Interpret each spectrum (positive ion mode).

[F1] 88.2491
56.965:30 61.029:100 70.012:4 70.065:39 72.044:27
No confident formula. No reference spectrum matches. RT = 6.1 min

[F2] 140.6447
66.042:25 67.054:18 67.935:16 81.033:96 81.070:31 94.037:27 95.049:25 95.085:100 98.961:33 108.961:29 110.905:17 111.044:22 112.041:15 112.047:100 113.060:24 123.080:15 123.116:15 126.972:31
No confident formula. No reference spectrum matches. RT = 6.3 min

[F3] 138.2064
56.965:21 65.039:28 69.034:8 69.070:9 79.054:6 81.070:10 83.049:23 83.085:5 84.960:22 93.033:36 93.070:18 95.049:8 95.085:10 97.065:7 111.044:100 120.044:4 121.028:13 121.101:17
No confident formula. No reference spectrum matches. RT = 6.1 min

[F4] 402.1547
70.065:12[C4H8N+] 73.881:4 95.031:5 107.049:30[C7H7O+] 116.071:99[C5H10NO2+] 123.044:6[C7H7O2+] 130.086:7[C6H12NO2+] 135.044:9[C8H7O2+] 151.039:100[C8H7O3+] 152.041:6 163.039:10[C9H7O3+] 213.098:5 219.101:7[C13H15O3+] 223.977:22 231.102:12[C14H15O3+] 246.992:30 249.112:51[C14H17O4+] 340.890:7
Tentative composition C21H24NO7+. Another ion of the same compound would help confirm this. (p = 0.52). RT = 6.4 min

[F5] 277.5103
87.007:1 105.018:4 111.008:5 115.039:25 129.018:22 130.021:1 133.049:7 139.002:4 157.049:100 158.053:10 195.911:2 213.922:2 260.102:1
No confident formula. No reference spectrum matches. RT = 6.3 min

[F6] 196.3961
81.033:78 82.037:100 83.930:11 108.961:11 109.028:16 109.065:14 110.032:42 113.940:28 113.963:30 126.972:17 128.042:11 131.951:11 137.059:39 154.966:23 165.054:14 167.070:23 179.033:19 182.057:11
No confident formula. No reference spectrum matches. RT = 6.2 min

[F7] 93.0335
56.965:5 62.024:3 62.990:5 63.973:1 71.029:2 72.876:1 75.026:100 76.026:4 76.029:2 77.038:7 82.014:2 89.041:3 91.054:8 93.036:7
Tentative composition C6H5O+. Another ion of the same compound would help confirm this. RT = 6.3 min

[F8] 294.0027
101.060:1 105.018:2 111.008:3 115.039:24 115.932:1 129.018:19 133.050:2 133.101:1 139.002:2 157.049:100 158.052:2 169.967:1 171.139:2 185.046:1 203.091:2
By mass alone: 157.049 C7H9O4+, 129.018 C5H5O4+, 115.039 C5H7O3+. No confident formula. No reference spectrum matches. RT = 6.1 min

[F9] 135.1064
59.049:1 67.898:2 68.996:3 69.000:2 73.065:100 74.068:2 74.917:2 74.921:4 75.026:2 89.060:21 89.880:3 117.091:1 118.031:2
No confident formula. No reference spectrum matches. RT = 5.5 min

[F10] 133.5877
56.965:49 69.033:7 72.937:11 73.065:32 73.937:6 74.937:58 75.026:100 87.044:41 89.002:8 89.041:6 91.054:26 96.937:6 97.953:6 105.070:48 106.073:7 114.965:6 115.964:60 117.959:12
No confident formula. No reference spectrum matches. RT = 5.4 min

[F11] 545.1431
93.033:2 107.049:5[C7H7O+] 111.044:20[C6H7O2+] 123.044:29[C7H7O2+] 135.044:100[C8H7O2+] 136.047:2 137.060:2 139.039:88[C7H7O3+] 140.042:2 163.039:18[C9H7O3+] 199.074:2 227.070:2 231.065:2 243.066:2 245.080:27[C14H13O4+] 255.065:15[C15H11O4+] 273.078:2 365.100:2
Tentative composition C30H25O10+. (p = 0.76). RT = 6.3 min.
Structure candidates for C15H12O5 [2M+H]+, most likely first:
2',4',7-trihydroxyisoflavanone, O=C1c2ccc(O)cc2OCC1c1ccc(O)cc1O (10%)
3',4',7-trihydroxyisoflavanone, O=C1c2ccc(O)cc2OCC1c1ccc(O)c(O)c1 (5%)
something else (85%)

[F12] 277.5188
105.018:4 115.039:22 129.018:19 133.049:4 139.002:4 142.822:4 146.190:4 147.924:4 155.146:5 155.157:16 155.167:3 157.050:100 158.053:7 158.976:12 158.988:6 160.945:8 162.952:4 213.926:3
No confident formula. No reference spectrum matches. RT = 6.3 min

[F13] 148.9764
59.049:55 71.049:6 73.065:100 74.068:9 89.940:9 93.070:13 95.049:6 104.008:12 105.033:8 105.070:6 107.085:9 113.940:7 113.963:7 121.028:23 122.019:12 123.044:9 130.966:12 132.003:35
Precursor loses H2O to 130.966. No confident formula. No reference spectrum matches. RT = 5.4 min

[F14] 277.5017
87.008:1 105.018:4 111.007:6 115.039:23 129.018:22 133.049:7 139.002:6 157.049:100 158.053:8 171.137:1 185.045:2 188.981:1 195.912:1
No confident formula. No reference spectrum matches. RT = 6.4 min

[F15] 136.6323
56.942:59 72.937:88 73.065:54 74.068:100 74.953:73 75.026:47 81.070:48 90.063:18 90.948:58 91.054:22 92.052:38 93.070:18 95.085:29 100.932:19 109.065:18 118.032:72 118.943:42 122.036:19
No confident formula. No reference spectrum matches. RT = 6.1 min

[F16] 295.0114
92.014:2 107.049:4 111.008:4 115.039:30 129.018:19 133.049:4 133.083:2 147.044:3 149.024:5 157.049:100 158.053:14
Formula candidates: C9H11O9S+ (score 0.84, explains 76%). The first would be C9H10O9S as [M+H]+. Under C9H11O9S+: fragment formulas: 157.049 C7H9O4+, 149.024 C8H5O3+, 133.049 C5H9O4+, 129.018 C5H5O4+, 115.039 C5H7O3+. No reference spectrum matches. RT = 5.4 min

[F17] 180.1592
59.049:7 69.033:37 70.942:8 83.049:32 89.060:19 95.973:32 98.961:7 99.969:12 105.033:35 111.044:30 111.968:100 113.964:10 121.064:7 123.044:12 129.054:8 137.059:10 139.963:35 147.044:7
Tentative composition C8H22NO3+. Another ion of the same compound would help confirm this. Much of the strong signal is not assigned to this ion. RT = 5.4 min

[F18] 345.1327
75.026:100 93.036:6 98.984:11 117.073:19 131.049:30[C9H7O+] 163.075:6[C10H11O2+] 191.070:85[C11H11O3+] 225.091:7[C15H13O2+] 253.086:24[C16H13O3+ loss of C3H8O3] 281.081:6[C17H13O4+ loss of C2H8O2] 284.105:5 285.112:23[C17H17O4+ loss of C2H4O2] 286.219:54 295.096:23[C18H15O4+ loss of CH6O2] 304.229:28 313.106:95[C18H17O5+ loss of CH4O] 314.114:34[C18H18O5+•] 345.133:16[C19H21O6+ precursor]
Tentative composition C19H21O6+. (p = 0.75). RT = 5.8 min

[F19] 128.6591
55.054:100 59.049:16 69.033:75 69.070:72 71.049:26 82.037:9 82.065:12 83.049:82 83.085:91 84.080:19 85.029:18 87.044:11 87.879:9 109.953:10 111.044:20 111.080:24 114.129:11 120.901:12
No confident formula. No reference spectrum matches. RT = 6.1 min

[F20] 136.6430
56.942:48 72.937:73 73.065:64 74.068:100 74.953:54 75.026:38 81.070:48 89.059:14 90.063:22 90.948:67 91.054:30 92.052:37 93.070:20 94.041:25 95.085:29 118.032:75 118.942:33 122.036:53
No confident formula. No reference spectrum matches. RT = 6.0 min

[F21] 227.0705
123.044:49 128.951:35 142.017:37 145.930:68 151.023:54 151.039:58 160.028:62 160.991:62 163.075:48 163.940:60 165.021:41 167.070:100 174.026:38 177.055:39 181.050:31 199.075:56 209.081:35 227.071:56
Ion C14H11O3+, likely [M+H]+ of C14H10O3; structure open. Much of the strong signal is not assigned to this ion. RT = 6.4 min

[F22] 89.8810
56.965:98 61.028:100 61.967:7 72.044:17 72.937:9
No confident formula. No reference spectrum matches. RT = 6.1 min

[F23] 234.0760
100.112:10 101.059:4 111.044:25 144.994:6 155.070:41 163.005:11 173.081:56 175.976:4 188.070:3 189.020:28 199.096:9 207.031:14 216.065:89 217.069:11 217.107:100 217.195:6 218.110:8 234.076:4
Ion C12H12NO4+, likely [M+H]+ of C12H11NO4; structure open. Much of the strong signal is not assigned to this ion. RT = 6.4 min

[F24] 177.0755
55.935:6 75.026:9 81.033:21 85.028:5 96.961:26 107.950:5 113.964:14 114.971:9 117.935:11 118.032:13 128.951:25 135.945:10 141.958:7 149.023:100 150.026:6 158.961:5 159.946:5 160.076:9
Tentative composition C7H13O5+. Much of the strong signal is not assigned to this ion. RT = 5.5 min

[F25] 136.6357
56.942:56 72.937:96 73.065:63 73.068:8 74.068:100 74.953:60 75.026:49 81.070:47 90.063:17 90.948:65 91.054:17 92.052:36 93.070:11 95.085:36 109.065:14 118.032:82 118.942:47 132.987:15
No confident formula. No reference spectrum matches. RT = 5.4 min

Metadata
Organisms in the study include: Aspergillaceae sp., Meruliaceae sp.
MS platform: Q Exactive Plus
Extract: 50/50 methanol/water
Material: unwetted wood shavings
Title: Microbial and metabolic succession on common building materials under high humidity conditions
